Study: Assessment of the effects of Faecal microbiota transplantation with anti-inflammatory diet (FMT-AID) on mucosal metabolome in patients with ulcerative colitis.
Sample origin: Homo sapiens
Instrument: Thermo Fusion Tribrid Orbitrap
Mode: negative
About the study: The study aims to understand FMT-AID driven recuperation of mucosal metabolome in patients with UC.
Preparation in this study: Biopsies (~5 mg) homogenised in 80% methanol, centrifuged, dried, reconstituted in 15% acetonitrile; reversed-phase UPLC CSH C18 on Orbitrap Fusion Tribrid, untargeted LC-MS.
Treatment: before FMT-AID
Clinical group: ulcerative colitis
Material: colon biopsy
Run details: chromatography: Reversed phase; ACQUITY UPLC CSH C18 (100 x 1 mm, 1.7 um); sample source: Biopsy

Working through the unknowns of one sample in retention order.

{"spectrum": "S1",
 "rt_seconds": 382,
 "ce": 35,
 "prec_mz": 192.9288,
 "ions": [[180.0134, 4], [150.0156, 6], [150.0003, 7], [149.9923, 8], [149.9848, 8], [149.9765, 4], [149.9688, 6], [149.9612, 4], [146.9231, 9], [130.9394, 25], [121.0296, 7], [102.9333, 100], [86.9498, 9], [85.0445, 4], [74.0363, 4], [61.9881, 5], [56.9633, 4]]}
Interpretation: Likely inorganic or metal-containing ion.

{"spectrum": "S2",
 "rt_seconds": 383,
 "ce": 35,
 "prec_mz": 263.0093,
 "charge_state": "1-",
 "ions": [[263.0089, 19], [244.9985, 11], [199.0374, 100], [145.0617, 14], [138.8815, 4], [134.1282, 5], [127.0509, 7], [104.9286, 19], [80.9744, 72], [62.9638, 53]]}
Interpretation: Ion formula probably C5H13O8P2-.
Fragment ions: 80.9744 H2O3P-; 244.9985 C5H11O7P2-; 263.0089 precursor

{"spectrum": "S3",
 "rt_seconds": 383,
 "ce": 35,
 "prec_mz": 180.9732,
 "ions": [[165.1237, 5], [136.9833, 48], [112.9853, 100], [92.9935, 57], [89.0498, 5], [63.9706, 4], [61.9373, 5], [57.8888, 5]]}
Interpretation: Tentatively Trifluoroacetic acid, O=C(O)C(F)(F)F (C2HF3O2, [M-H+HCOONa]-). This ion alone may not settle the call. The spectrum may be mixed.
Fragment ions: 112.9853 C2F3O2-; 136.9833 C2HF3NaO2-

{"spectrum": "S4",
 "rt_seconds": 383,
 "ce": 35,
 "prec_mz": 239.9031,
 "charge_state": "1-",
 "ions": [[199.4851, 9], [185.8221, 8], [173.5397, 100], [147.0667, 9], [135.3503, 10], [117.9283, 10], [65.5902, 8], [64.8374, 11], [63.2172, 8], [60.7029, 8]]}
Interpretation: Likely inorganic or metal-containing ion. This scan alone may not settle the call.

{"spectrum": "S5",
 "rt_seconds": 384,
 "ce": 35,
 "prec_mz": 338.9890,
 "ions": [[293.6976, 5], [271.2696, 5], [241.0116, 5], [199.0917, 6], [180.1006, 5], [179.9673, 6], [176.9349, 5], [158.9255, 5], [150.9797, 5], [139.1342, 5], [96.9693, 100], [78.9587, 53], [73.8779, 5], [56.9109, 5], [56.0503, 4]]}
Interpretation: [M-H]- of C6H14O12P2; a weak lead is Glucose-1,6-diphosphate, O=P(O)(O)OCC1OC(OP(=O)(O)O)C(O)C(O)C1O or something close to it. This scan alone may not settle the call.
Fragment ions: 78.9587 O3P-; 96.9693 H2O4P-; 150.9797 C3H4O5P-; 241.0116 C6H10O8P-
Structure candidates for C6H14O12P2 [M-H]-, most likely first: Fosfructose, O=P(O)(O)OCC1OC(O)(COP(=O)(O)O)C(O)C1O: 30%; Fructose 2,6-bisphosphate, O=P(O)(O)OCC1OC(CO)(OP(=O)(O)O)C(O)C1O: 8%; Glucose-1,6-diphosphate, O=P(O)(O)OCC1OC(OP(=O)(O)O)C(O)C(O)C1O: 8%; 1,6-di-O-phosphono-fructose, O=C(COP(=O)(O)O)C(O)C(O)C(O)COP(=O)(O)O: 5%; not listed: 49%

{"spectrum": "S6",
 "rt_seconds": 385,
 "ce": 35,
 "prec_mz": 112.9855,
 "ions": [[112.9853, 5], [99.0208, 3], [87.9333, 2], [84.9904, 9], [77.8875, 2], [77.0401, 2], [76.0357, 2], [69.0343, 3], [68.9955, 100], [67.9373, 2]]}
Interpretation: [M-H]- of C2HF3O2, probably Trifluoroacetic acid, O=C(O)C(F)(F)F. Class: Carboxylic acids and derivatives.
Fragment ions: 68.9955 CF3-; 84.9904 CF3O-; 112.9853 precursor
Structure candidates for C2HF3O2 [M-H]-, most likely first: Trifluoroacetic acid, O=C(O)C(F)(F)F: 81%; not listed: 19%

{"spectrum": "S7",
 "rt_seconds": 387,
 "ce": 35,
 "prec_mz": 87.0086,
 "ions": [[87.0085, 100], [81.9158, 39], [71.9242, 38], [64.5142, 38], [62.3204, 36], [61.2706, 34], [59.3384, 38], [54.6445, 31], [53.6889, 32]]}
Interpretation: The ion is C3H3O3-. May be an in-source fragment. Some main peaks are unassigned, so the spectrum may be mixed.

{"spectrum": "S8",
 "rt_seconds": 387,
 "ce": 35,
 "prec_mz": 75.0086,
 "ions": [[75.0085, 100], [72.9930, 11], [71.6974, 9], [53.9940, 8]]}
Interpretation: The ion is C2H3O3-. This scan alone may not settle the call.

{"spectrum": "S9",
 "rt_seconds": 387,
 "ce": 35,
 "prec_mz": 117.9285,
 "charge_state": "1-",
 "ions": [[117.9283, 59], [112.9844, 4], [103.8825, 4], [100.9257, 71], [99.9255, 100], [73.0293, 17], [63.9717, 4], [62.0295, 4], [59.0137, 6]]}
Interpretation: Likely inorganic or metal-containing ion.

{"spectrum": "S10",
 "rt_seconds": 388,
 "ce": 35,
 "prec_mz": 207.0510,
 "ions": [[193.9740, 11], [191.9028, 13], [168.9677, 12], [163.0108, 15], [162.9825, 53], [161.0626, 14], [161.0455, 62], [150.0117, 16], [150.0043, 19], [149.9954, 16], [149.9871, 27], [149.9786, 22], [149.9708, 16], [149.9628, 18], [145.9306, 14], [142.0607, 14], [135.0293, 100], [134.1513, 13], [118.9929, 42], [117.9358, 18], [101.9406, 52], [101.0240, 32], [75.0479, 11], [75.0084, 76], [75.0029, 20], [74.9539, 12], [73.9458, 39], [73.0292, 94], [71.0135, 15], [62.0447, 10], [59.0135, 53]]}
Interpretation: The ion is C7H11O7-. Some main peaks are unassigned, so the spectrum may be mixed.

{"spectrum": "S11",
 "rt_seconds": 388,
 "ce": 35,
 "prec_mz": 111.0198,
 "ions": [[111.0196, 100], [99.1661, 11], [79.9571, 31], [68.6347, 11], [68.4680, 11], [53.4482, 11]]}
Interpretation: Ion formula probably C4H3N2O2-. This scan alone may not settle the call.

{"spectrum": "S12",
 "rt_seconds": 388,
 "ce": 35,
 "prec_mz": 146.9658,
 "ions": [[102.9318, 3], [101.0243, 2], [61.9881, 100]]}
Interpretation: Likely inorganic or metal-containing ion. This scan alone may not settle the call.

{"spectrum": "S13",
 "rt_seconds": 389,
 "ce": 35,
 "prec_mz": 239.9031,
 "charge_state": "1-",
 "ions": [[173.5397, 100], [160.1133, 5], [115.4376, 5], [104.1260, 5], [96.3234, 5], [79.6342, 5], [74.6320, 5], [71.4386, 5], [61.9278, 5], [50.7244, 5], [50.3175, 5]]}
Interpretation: Reads as iron adduct ion (FeC3H4O7S-). This scan alone may not settle the call.

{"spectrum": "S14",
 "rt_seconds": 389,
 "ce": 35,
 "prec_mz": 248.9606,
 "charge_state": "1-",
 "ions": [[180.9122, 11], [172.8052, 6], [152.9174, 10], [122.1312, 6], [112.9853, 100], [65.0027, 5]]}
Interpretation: Likely inorganic or metal-containing ion. This scan alone may not settle the call.

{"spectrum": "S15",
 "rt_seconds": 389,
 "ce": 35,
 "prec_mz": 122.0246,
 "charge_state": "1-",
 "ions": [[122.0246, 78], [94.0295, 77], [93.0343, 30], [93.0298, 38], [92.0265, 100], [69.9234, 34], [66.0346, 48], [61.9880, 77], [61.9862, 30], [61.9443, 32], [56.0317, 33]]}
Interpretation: Ion formula probably C6H4NO2-. This scan alone may not settle the call.

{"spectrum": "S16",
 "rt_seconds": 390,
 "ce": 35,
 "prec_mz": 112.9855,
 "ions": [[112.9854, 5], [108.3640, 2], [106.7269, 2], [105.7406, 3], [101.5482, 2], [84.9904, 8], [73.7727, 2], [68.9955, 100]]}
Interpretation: [M-H]- of C2HF3O2, probably Trifluoroacetic acid, O=C(O)C(F)(F)F.
Fragment ions: 68.9955 CF3-; 84.9904 CF3O-; 112.9854 precursor
Structure candidates for C2HF3O2 [M-H]-, most likely first: Trifluoroacetic acid, O=C(O)C(F)(F)F: 81%; not listed: 19%
